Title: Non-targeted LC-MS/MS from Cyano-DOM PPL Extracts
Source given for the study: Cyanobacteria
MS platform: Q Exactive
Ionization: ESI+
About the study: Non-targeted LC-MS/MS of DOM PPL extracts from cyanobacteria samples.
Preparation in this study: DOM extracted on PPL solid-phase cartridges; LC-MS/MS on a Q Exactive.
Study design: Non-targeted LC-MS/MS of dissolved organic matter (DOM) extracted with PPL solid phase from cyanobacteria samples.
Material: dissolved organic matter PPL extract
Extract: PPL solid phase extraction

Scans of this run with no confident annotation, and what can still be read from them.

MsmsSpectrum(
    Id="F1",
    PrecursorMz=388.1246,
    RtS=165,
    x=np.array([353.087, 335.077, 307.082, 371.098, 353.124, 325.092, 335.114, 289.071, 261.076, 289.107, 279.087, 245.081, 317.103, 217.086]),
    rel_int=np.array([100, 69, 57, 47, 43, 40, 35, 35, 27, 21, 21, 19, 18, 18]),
    label=["C16H17O9+", "C16H15O8+", "C15H15O7+", "C16H19O10+", "", "C15H17O8+", "", "C15H13O6+", "C14H13O5+", "", "C14H15O6+", "C14H13O4+", "", "C13H13O3+"]
)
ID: Ion C16H22NO10+, likely [M+NH4]+ of C16H18O10; structure open. Confidence 0.90.

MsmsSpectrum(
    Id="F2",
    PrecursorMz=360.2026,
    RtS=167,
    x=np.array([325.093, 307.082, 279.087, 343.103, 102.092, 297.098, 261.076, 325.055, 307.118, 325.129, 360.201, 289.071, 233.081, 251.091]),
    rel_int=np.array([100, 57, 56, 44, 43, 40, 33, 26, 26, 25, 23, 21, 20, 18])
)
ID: Ion C17H30NO7+, likely [M+H]+ of C17H29NO7; structure open. Some main peaks are unassigned, so the spectrum may be mixed.

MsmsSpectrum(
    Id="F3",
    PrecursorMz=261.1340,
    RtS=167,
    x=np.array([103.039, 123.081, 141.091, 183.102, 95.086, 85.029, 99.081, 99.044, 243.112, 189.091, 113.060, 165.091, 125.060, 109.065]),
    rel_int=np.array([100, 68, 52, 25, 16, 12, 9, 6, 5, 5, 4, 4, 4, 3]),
    label=["C4H7O3+", "", "C8H13O2+", "C10H15O3+", "C7H11+", "C4H5O2+", "C6H11O+", "C5H7O2+", "", "C12H13O2+", "C6H9O2+", "C10H13O2+", "", ""]
)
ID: Best ion formula, uncertain: C12H21O6+. Confidence 0.84.

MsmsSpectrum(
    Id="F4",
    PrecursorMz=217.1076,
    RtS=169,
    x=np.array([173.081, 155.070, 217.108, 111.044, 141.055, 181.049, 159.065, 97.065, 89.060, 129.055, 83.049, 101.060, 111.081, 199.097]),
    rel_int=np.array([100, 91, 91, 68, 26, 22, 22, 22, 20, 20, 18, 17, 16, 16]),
    label=["C8H13O4+", "C8H11O3+", "C10H17O5+ (precursor)", "C6H7O2+", "C7H9O3+", "", "C7H11O4+", "C6H9O+", "C4H9O2+", "C6H9O3+", "C5H7O+", "C5H9O2+", "C7H11O+", "C10H15O4+"]
)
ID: Best ion formula, uncertain: C10H17O5+. Confidence 0.66.
Candidates, with the chance of each: Lactone G (AA-DEG), O=C1CCCCC(=O)OCCOCCO1 as [M+H]+: 6%; bis(2-hydroxyethyl) hexanedioate, O=C(CCCCC(=O)OCCO)OCCO as [M+H-H2O]+: 4%; not listed: 90%

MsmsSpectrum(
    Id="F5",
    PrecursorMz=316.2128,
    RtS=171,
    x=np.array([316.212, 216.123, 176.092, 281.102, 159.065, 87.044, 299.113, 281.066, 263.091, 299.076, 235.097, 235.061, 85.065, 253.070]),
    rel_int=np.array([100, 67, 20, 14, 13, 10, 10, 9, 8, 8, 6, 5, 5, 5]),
    label=["C16H30NO5+ (precursor)", "C10H18NO4+", "C7H14NO4+", "", "C7H11O4+", "C4H7O2+", "", "", "", "", "", "", "C5H9O+", ""]
)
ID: Ion C16H30NO5+, likely [M+H]+ of C16H29NO5; structure open. Confidence 0.78.
Candidates for C16H29NO5 [M+H]+, with the chance of each: COC(=O)CCC(=O)OCCN1C(C)(C)CC(O)CC1(C)C: 20%; C=C(CC(=O)OC)OOCCN1C(C)(C)CC(O)CC1(C)C: 15%; COC(=O)CCC(=O)OCCN1C(C)(C)CCC(O)C1(C)C: 4%; not listed: 61%

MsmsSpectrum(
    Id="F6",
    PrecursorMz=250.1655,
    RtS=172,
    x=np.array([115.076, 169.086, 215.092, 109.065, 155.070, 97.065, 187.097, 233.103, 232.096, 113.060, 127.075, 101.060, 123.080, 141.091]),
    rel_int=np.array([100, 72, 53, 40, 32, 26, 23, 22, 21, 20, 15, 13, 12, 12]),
    label=["C6H11O2+", "C9H13O3+", "", "C7H9O+", "C8H11O3+", "C6H9O+", "C9H15O4+", "", "", "C6H9O2+", "C7H11O2+", "C5H9O2+", "", "C8H13O2+"]
)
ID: Ion C11H24NO5+, likely [M+NH4]+ of C11H20O5; structure open. Confidence 0.83.

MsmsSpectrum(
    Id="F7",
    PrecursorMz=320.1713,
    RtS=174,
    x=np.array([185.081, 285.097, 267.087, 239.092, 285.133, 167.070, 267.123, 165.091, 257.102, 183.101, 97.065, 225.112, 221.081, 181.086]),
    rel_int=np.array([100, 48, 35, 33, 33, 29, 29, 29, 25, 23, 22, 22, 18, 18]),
    label=["C9H13O4+", "", "", "C12H15O5+", "C14H21O6+", "C9H11O3+", "C14H19O5+", "C10H13O2+", "C12H17O6+", "C10H15O3+", "C6H9O+", "C12H17O4+", "C12H13O4+", ""]
)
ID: Best ion formula, uncertain: C14H26NO7+. Confidence 0.66.

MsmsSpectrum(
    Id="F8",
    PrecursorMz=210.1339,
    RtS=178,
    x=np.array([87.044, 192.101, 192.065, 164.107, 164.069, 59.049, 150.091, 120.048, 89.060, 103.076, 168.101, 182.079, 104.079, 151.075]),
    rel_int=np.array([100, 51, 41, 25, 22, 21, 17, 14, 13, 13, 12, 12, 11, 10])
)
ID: Best ion formula, uncertain: C8H20NO5+.

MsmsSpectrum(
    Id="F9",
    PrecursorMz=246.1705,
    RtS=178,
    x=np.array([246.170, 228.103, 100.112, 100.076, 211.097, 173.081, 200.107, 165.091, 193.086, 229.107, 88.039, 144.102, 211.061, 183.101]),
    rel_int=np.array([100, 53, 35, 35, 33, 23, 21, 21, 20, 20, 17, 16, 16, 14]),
    label=["C12H24NO4+ (precursor)", "", "C6H14N+", "C5H10NO+", "", "C8H13O4+", "", "C10H13O2+", "", "", "C3H6NO2+", "C7H14NO2+", "", "C10H15O3+"]
)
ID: Best ion formula, uncertain: C12H24NO4+. Confidence 0.54.

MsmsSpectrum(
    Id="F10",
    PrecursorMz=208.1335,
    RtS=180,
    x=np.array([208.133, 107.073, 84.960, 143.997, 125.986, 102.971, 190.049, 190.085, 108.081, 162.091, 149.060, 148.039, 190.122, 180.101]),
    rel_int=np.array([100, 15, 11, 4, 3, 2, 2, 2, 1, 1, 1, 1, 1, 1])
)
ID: Best ion formula, uncertain: C12H18NO2+.

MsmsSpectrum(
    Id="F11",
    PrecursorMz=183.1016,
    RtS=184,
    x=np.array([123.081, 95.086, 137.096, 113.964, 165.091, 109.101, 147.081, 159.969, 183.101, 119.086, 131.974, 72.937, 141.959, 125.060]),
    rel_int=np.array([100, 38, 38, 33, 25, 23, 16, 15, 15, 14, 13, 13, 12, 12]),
    label=["", "C7H11+", "C9H13O+", "", "C10H13O2+", "C8H13+", "C10H11O+", "", "C10H15O3+ (precursor)", "C9H11+", "", "", "", "C7H9O2+"]
)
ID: Ion C10H15O3+, likely [M+H]+ of C10H14O3; structure open. Confidence 0.77.

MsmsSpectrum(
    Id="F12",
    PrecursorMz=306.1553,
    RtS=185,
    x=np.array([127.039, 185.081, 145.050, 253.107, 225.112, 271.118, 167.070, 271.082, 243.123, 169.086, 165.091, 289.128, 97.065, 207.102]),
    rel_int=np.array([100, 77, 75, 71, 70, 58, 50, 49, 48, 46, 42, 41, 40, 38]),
    label=["C6H7O3+", "C9H13O4+", "C6H9O4+", "C13H17O5+", "C12H17O4+", "C13H19O6+", "C9H11O3+", "", "C12H19O5+", "C9H13O3+", "C10H13O2+", "C13H21O7+", "C6H9O+", "C12H15O3+"]
)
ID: Ion C13H24NO7+, likely [M+NH4]+ of C13H20O7; structure open. Confidence 0.90.

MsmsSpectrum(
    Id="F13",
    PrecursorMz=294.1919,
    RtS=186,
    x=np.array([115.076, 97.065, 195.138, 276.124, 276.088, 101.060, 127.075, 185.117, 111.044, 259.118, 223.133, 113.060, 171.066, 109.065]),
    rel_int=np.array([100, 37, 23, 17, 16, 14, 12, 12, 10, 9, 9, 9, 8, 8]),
    label=["C6H11O2+", "C6H9O+", "C12H19O2+", "", "", "C5H9O2+", "C7H11O2+", "C10H17O3+", "C6H7O2+", "", "C13H19O3+", "C6H9O2+", "", "C7H9O+"]
)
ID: Ion C13H28NO6+, likely [M+NH4]+ of C13H24O6; structure open. Confidence 0.85.

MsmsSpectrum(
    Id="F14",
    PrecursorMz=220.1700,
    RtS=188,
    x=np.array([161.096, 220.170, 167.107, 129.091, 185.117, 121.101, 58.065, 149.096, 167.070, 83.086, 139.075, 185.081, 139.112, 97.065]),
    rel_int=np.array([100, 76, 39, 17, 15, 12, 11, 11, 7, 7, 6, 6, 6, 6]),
    label=["C11H13O+", "C14H22NO+ (precursor)", "", "", "", "C9H13+", "C3H8N+", "C10H13O+", "", "C6H11+", "", "", "C9H15O+", "C6H9O+"]
)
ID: Best ion formula, uncertain: C14H22NO+. Confidence 0.73.

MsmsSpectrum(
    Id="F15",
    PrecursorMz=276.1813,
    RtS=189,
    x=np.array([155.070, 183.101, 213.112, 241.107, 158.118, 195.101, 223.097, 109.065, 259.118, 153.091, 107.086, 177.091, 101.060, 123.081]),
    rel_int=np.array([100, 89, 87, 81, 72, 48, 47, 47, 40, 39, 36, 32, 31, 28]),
    label=["", "C10H15O3+", "C11H17O4+", "", "C8H16NO2+", "C11H15O3+", "", "C7H9O+", "", "", "C8H11+", "C11H13O2+", "C5H9O2+", ""]
)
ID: Best ion formula, uncertain: C13H26NO5+. Confidence 0.61.

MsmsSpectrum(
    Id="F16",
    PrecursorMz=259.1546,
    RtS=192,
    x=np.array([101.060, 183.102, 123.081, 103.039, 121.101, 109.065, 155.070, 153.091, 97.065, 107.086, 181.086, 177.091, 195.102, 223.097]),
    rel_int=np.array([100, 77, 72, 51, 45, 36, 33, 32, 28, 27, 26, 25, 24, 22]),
    label=["C5H9O2+", "C10H15O3+", "", "C4H7O3+", "C9H13+", "C7H9O+", "C8H11O3+", "C9H13O2+", "C6H9O+", "C8H11+", "C10H13O3+", "C11H13O2+", "C11H15O3+", ""]
)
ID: Best ion formula, uncertain: C13H23O5+. Confidence 0.61.

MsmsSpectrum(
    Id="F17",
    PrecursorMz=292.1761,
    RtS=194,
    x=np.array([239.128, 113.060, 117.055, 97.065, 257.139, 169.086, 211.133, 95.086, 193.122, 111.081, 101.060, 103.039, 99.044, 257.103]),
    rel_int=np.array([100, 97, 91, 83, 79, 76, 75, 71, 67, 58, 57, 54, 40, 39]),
    label=["C13H19O4+", "C6H9O2+", "C5H9O3+", "C6H9O+", "C13H21O5+", "", "C12H19O3+", "C7H11+", "C12H17O2+", "C7H11O+", "C5H9O2+", "C4H7O3+", "C5H7O2+", ""]
)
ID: Best ion formula, uncertain: C13H26NO6+. Confidence 0.75.

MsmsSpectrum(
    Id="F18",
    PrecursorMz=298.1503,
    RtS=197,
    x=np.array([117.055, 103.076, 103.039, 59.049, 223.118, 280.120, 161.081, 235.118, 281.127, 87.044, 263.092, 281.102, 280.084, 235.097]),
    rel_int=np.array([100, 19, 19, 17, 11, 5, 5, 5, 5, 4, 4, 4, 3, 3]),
    label=["C5H9O3+", "C5H11O2+", "C4H7O3+", "C3H7O+", "C9H19O6+", "", "C7H13O4+", "C10H19O6+", "", "C4H7O2+", "", "", "", ""]
)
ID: [M+NH4]+ of C11H20O8; best candidate, uncertain: COC(=O)COCCOCCOCCOCC(=O)O. Likely class: Carboxylic acids and derivatives. Confidence 0.55.
Candidates for C11H20O8 [M+NH4]+, with the chance of each: COC(=O)COCCOCCOCCOCC(=O)O: 55%; not listed: 45%

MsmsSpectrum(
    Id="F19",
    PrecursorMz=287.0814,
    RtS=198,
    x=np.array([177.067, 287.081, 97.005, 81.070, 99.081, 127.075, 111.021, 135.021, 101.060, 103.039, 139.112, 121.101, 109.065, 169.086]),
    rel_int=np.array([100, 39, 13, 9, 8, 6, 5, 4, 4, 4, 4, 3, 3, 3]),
    label=["C7H14O3P+", "C9H21O6P2+ (precursor)", "CH6O3P+", "C6H9+", "C6H11O+", "C7H11O2+", "C2H8O3P+", "C4H8O3P+", "C5H9O2+", "", "", "", "", ""]
)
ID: [M+H]+ of C9H20O6P2, probably CCC1(COP(C)(=O)OC)COP(C)(=O)OC1. Likely class: Organooxygen compounds. Confidence 0.75.
Candidates for C9H20O6P2 [M+H]+, with the chance of each: CCC1(COP(C)(=O)OC)COP(C)(=O)OC1: 75%; not listed: 25%

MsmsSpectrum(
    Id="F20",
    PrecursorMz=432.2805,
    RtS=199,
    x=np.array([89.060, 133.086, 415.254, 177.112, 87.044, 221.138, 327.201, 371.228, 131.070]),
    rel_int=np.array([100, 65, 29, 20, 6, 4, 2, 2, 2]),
    label=["C4H9O2+", "C6H13O3+", "C18H39O10+", "C8H17O4+", "C4H7O2+", "", "", "", ""]
)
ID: [M+NH4]+ of C18H38O10, probably Nonaethylene glycol, OCCOCCOCCOCCOCCOCCOCCOCCOCCO. Likely class: Organooxygen compounds. Confidence 0.88.
Candidates for C18H38O10 [M+NH4]+, with the chance of each: Nonaethylene glycol, OCCOCCOCCOCCOCCOCCOCCOCCOCCO: 88%; not listed: 12%

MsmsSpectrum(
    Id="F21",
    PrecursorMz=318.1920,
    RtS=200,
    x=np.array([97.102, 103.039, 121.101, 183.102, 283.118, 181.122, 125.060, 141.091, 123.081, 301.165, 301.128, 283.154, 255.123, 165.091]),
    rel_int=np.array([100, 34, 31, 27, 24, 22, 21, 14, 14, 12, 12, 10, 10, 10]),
    label=["C7H13+", "C4H7O3+", "C9H13+", "C10H15O3+", "", "C11H17O2+", "C7H9O2+", "C8H13O2+", "", "C15H25O6+", "", "C15H23O5+", "C13H19O5+", "C10H13O2+"]
)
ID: Ion C15H28NO6+, likely [M+NH4]+ of C15H24O6; structure open. Confidence 0.89.

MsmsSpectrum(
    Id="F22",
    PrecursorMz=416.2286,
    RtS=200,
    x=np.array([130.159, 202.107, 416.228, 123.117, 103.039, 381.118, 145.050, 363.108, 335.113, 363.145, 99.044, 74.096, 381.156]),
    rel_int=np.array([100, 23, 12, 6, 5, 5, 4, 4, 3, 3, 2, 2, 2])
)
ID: Low-mass fragments fit 130.159 C8H20N+, 123.117 C9H15+. Candidate ion formulas, none certain: C20H34NO8+ (68% of fragment height).

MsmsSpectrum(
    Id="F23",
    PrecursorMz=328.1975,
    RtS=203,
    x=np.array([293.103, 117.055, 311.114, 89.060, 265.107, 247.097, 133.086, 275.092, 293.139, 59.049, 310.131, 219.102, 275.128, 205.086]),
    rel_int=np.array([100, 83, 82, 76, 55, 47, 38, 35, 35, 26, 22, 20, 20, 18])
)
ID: Ion C13H30NO8+, likely [M+NH4]+ of C13H26O8; structure open. Some main peaks are unassigned, so the spectrum may be mixed.

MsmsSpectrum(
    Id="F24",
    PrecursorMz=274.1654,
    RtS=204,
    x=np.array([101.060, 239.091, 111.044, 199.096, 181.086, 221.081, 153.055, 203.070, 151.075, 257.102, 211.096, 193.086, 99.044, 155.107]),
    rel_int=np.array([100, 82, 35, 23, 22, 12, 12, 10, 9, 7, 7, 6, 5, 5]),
    label=["C5H9O2+", "", "C6H7O2+", "C10H15O4+", "C10H13O3+", "", "", "", "", "", "C11H15O4+", "C11H13O3+", "C5H7O2+", "C9H15O2+"]
)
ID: Best ion formula, uncertain: C13H24NO5+. Confidence 0.62.

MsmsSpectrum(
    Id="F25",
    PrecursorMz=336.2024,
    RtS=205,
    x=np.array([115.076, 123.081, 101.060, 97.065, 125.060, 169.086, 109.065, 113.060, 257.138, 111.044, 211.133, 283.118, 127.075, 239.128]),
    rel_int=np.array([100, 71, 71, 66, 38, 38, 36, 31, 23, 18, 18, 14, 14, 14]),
    label=["C6H11O2+", "", "C5H9O2+", "C6H9O+", "C7H9O2+", "C9H13O3+", "C7H9O+", "C6H9O2+", "C13H21O5+", "C6H7O2+", "C12H19O3+", "", "C7H11O2+", "C13H19O4+"]
)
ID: Ion C15H30NO7+, likely [M+NH4]+ of C15H26O7; structure open. A better scan would help confirm this. Confidence 0.83.

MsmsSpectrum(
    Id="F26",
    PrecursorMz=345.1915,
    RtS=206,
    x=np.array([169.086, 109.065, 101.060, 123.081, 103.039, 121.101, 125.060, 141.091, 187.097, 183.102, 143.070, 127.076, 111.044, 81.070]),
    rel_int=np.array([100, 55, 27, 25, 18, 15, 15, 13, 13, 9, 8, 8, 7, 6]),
    label=["C9H13O3+", "C7H9O+", "C5H9O2+", "", "C4H7O3+", "C9H13+", "C7H9O2+", "C8H13O2+", "C9H15O4+", "C10H15O3+", "C7H11O3+", "C7H11O2+", "C6H7O2+", "C6H9+"]
)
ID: Ion C17H29O7+, likely [M+H]+ of C17H28O7; structure open. Confidence 0.88.

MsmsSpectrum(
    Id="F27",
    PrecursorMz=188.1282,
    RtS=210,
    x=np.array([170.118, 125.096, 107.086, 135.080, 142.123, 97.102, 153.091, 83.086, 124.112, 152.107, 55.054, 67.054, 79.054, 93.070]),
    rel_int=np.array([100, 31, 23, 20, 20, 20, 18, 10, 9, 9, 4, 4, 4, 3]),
    label=["C9H16NO2+", "C8H13O+", "C8H11+", "C9H11O+", "C8H16NO+", "C7H13+", "C9H13O2+", "C6H11+", "C8H14N+", "C9H14NO+", "C4H7+", "C5H7+", "", ""]
)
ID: [M+H]+ of C9H17NO3; best candidate, uncertain: 9-amino-9-oxononanoic acid, NC(=O)CCCCCCCC(=O)O. Likely class: Fatty Acyls. Confidence 0.53.
Candidates for C9H17NO3 [M+H]+, with the chance of each: 9-amino-9-oxononanoic acid, NC(=O)CCCCCCCC(=O)O: 53%; 8-amino-7-oxononanoic acid, CC(N)C(=O)CCCCCC(=O)O: 7%; 8-amino-2-methyl-8-oxooctanoic acid, CC(CCCCCC(N)=O)C(=O)O: 5%; not listed: 35%

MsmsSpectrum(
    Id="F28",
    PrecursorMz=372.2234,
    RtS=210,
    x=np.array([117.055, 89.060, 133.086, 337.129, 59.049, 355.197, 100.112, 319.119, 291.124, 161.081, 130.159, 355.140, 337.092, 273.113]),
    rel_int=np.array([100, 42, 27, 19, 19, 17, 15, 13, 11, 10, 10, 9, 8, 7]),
    label=["C5H9O3+", "C4H9O2+", "C6H13O3+", "", "C3H7O+", "C15H31O9+", "", "", "", "C7H13O4+", "", "", "", ""]
)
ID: Tentatively COC(=O)COCCOCCOCCOCCOCCOCCO or a related isomer (C15H30O9, [M+NH4]+). Likely class: Carboxylic acids and derivatives. Confidence 0.51.
Candidates for C15H30O9 [M+NH4]+, with the chance of each: COC(=O)COCCOCCOCCOCCOCCOCCO: 17%; O=C(O)CCOCCOCCOCCOCCOCCOCCO: 4%; not listed: 79%

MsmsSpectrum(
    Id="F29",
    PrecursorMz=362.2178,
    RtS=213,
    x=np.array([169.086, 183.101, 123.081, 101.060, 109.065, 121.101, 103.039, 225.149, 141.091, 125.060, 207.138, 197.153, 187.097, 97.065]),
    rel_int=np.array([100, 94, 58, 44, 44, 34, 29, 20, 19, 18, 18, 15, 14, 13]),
    label=["C9H13O3+", "C10H15O3+", "", "C5H9O2+", "C7H9O+", "C9H13+", "C4H7O3+", "C13H21O3+", "C8H13O2+", "C7H9O2+", "", "C12H21O2+", "C9H15O4+", "C6H9O+"]
)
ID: Ion C17H32NO7+, likely [M+NH4]+ of C17H28O7; structure open. Confidence 0.76.
